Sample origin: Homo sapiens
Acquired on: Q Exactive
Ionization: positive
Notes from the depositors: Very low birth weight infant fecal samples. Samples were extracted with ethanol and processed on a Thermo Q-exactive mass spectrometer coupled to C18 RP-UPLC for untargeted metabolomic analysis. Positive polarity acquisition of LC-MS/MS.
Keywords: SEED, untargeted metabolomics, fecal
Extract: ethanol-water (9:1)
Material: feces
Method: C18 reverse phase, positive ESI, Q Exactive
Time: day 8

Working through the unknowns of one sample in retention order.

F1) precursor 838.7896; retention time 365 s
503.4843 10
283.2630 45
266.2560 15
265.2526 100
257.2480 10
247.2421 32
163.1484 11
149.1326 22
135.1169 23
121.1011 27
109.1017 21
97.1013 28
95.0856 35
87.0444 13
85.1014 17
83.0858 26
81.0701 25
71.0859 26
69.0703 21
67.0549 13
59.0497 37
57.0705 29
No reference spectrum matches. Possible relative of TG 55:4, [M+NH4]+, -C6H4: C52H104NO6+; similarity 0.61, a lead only. No confident formula. Small ions: 163.1484 C12H19+, 149.1326 C11H17+, 135.1169 C10H15+, 121.1011 C9H13+, 109.1017 C8H13+, 97.1013 C7H13+, 95.0856 C7H11+, 87.0444 C4H7O2+, 85.1014 C6H13+, 83.0858 C6H11+, 81.0701 C6H9+, 71.0859 C5H11+, 69.0703 C5H9+, 67.0549 C5H7+, 59.0497 C3H7O+, 57.0705 C4H9+.

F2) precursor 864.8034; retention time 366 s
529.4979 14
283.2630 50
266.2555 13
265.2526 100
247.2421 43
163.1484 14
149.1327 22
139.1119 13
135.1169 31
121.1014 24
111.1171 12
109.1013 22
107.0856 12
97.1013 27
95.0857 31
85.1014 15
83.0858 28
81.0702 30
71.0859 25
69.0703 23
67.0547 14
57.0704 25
Best ion formula, uncertain: C54H106NO6+.
Fragment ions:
- 57.0704 C4H9+
- 67.0547 C5H7+
- 69.0703 C5H9+
- 71.0859 C5H11+
- 81.0702 C6H9+
- 83.0858 C6H11+
- 85.1014 C6H13+
- 95.0857 C7H11+
- 97.1013 C7H13+
- 107.0856 C8H11+
- 109.1013 C8H13+
- 111.1171 C8H15+
- 121.1014 C9H13+
- 135.1169 C10H15+
- 139.1119 C9H15O+
- 149.1327 C11H17+
- 163.1484 C12H19+
- 247.2421 C18H31+
- 265.2526 C18H33O+
- 283.2630 C18H35O2+

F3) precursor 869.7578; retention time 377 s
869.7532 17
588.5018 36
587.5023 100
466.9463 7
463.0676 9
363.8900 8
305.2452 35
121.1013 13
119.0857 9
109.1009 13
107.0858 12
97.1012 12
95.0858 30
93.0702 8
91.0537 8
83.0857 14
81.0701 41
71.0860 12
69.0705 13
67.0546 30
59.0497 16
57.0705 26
Best ion formula, uncertain: C54H102NaO6+.
Fragment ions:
- 57.0705 C4H9+
- 59.0497 C3H7O+
- 67.0546 C5H7+
- 69.0705 C5H9+
- 71.0860 C5H11+
- 81.0701 C6H9+
- 83.0857 C6H11+
- 91.0537 C7H7+
- 93.0702 C7H9+
- 95.0858 C7H11+
- 97.1012 C7H13+
- 107.0858 C8H11+
- 109.1009 C8H13+
- 119.0857 C9H11+
- 121.1013 C9H13+
- 305.2452 C18H34NaO2+
- 869.7532 precursor
